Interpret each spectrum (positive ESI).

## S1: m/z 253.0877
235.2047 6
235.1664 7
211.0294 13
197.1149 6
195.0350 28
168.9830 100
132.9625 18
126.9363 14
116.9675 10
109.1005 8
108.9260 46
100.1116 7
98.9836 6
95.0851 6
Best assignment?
Low-mass fragments fit 109.1005 C8H13+, 95.0851 C7H11+. Retention 1441 s.

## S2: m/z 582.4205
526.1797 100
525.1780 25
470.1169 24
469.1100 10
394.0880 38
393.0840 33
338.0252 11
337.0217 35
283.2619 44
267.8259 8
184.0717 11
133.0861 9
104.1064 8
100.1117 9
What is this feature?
Low-mass fragments fit 104.1064 C5H14NO+, 100.1117 C6H14N+. Retention 1268 s.

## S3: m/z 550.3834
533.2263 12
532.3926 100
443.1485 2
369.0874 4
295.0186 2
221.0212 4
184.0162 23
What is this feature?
The ion is C28H57NO7P+. A better scan would help confirm this. Some main peaks are unassigned, so the spectrum may be mixed. Retention 1302 s.

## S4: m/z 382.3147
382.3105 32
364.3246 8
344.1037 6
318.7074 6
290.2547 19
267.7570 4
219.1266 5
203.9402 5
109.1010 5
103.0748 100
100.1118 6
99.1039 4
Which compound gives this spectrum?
Low-mass fragments fit 109.1010 C8H13+, 103.0748 C5H11O2+, 100.1118 C6H14N+. Retention 1251 s.

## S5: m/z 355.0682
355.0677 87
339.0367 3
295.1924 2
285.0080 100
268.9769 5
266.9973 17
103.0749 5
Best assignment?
Reads as siloxane background ion. Retention 1342 s.

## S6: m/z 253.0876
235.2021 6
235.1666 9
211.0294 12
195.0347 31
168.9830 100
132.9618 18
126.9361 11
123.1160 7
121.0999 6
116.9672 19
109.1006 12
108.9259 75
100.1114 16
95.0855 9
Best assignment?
Low-mass fragments fit 123.1160 C9H15+, 121.0999 C9H13+, 109.1006 C8H13+, 95.0855 C7H11+. Retention 1507 s.

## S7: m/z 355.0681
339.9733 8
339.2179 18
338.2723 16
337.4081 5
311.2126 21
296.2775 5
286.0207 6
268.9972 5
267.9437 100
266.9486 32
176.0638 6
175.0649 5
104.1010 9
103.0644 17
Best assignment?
Reads as siloxane background ion. A better scan would help confirm this. Retention 1504 s.

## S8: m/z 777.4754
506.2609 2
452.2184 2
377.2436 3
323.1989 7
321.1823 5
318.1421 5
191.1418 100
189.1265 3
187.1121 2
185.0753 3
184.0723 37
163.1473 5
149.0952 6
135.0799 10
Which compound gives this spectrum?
Low-mass fragments fit 149.0952 C10H13O+, 135.0799 C9H11O+. Retention 1384 s.

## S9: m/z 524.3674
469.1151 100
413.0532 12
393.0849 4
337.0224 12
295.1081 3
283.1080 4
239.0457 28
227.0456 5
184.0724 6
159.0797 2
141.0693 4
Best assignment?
The ion is C26H55NO7P+. Some main peaks are unassigned, so the spectrum may be mixed. Retention 1199 s.

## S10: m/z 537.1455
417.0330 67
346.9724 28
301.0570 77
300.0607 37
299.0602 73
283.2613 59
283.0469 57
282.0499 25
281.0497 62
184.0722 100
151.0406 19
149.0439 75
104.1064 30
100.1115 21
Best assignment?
Low-mass fragments fit 149.0439 C5H9O5+, 104.1064 C5H14NO+, 100.1115 C6H14N+. Often a marker: 104.1064 (choline); isomers are possible. Retention 1346 s.

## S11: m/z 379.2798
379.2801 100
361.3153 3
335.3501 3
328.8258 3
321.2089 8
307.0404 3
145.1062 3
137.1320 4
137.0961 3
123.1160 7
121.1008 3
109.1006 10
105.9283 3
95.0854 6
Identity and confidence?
Low-mass fragments fit 137.1320 C10H17+, 137.0961 C9H13O+, 123.1160 C9H15+, 121.1008 C9H13+, 109.1006 C8H13+, 95.0854 C7H11+. Retention 1387 s.

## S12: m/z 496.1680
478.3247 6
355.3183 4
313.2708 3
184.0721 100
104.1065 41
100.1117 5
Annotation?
Low-mass fragments fit 104.1065 C5H14NO+, 100.1117 C6H14N+. Often a marker: 104.1065 (choline); isomers are possible. Formula candidates: C25H26N3O8+, score 0.31. Retention 1429 s.

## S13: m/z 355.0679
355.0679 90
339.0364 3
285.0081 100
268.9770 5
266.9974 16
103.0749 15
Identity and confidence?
Reads as siloxane background ion. Retention 1431 s.

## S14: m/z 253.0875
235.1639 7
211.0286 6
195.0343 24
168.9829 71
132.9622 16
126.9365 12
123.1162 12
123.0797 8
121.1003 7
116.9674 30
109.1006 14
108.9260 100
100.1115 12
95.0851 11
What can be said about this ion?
Low-mass fragments fit 123.1162 C9H15+, 123.0797 C8H11O+, 121.1003 C9H13+, 109.1006 C8H13+, 95.0851 C7H11+. Retention 1235 s.

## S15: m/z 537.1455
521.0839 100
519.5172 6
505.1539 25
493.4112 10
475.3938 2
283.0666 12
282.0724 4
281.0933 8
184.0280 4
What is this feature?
Reads as siloxane background ion. A better scan would help confirm this. Retention 1347 s.

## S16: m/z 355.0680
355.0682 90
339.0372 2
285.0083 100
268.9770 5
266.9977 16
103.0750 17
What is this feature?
Reads as siloxane background ion. Retention 1506 s.

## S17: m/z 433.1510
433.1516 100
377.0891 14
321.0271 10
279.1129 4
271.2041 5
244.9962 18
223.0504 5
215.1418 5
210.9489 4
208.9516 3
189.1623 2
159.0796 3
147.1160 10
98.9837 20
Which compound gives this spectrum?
Neutral losses: C4H8 to 377.0891. Low-mass fragments fit 147.1160 C11H15+. Formula candidates: C24H27NaO4P+, score 0.09. Retention 1195 s.

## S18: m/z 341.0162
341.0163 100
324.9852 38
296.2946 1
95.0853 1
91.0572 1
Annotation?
Formula candidates: C14H14ClN2O2S2+, score 0.10. Retention 1427 s.

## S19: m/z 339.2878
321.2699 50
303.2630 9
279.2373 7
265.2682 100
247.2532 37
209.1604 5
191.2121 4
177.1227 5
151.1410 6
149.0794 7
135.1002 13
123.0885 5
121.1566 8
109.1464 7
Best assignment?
The ion is C21H39O3+. A better scan would help confirm this. Some main peaks are unassigned, so the spectrum may be mixed. Retention 1332 s.

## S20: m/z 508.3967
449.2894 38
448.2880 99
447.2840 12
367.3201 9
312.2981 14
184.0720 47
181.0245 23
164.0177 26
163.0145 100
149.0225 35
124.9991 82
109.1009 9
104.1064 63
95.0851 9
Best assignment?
Low-mass fragments fit 109.1009 C8H13+, 104.1064 C5H14NO+, 95.0851 C7H11+. Often a marker: 104.1064 (choline); isomers are possible. Retention 1304 s.

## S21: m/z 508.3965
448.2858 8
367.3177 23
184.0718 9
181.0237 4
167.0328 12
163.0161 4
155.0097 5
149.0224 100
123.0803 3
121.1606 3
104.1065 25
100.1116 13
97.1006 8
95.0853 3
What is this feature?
Ion formula probably C30H54NO5+. A better scan would help confirm this. Retention 1374 s.
Peak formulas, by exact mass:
m/z 367.3177 C23H43O3+
m/z 167.0328 C8H7O4+
m/z 149.0224 C8H5O3+
m/z 104.1065 C5H14NO+
m/z 100.1116 C6H14N+
m/z 97.1006 C7H13+

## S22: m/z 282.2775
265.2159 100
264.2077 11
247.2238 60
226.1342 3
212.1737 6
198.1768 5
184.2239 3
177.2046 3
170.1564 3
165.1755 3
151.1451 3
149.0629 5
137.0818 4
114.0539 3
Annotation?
Ion formula probably C18H36NO+. Some main peaks are unassigned, so the spectrum may be mixed. Retention 1271 s.

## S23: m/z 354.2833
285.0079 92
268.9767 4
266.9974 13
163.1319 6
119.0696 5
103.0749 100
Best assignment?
Ion formula probably C17H40NO6+. Some main peaks are unassigned, so the spectrum may be mixed. Retention 1370 s.

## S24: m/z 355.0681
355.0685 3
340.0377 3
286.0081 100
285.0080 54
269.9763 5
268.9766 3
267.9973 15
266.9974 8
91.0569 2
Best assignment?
Reads as siloxane background ion. A better scan would help confirm this. Retention 1503 s.

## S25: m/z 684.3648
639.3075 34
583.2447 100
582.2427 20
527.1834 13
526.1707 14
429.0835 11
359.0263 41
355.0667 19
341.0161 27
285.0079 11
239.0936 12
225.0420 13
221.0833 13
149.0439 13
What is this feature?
Reads as siloxane background ion. Retention 1176 s.

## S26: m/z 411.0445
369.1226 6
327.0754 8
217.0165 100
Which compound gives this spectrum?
Reads as inorganic or metal-containing ion. A better scan would help confirm this. Retention 1385 s.

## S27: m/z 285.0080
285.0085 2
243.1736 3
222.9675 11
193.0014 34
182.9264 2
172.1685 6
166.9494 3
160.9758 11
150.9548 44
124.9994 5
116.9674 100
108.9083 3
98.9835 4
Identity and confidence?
Reads as inorganic or metal-containing ion. Retention 1362 s.

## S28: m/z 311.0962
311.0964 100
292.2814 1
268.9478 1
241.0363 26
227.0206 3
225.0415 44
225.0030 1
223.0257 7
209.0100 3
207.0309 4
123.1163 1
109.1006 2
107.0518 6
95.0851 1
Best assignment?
Reads as siloxane background ion. Retention 1218 s.

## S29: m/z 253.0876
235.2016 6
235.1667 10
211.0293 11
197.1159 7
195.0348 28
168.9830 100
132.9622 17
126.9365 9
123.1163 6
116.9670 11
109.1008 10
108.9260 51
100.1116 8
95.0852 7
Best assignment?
Low-mass fragments fit 123.1163 C9H15+, 109.1008 C8H13+, 95.0852 C7H11+. Retention 1368 s.

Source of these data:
Organism: Mus musculus
MS platform: LTQ Orbitrap Velos Pro
Material: lung
Method: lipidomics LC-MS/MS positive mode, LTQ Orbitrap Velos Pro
Time: 1 days
Data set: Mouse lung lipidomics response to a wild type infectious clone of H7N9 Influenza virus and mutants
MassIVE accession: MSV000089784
